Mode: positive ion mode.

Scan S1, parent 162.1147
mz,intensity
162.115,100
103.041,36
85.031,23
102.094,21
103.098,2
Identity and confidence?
Neutral losses: C3H9N to 103.041, C2H4O2 to 102.094. No confident formula. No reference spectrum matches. Eluted at 0.3 min.

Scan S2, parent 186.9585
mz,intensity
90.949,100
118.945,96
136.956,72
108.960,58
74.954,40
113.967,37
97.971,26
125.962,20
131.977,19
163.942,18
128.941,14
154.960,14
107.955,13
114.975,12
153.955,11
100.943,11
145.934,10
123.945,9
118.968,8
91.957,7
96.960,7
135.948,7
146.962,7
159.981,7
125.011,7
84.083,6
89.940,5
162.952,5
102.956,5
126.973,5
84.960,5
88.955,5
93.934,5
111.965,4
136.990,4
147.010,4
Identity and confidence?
Reads as inorganic or metal-containing ion. Eluted at 0.2 min.

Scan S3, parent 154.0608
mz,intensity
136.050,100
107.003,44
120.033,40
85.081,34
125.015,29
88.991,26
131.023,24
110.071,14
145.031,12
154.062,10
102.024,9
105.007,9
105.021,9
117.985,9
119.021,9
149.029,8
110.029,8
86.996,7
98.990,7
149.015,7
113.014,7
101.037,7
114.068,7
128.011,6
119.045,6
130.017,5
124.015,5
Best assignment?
Ion formula C6H8N3O2+; adduct and structure open. This scan alone may not settle the call. Much of the strong signal is not assigned to this ion. Eluted at 0.3 min.

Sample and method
Organism: Mus musculus
Acquired on: maXis
Material: heart tissue
Health: uninfected control
Data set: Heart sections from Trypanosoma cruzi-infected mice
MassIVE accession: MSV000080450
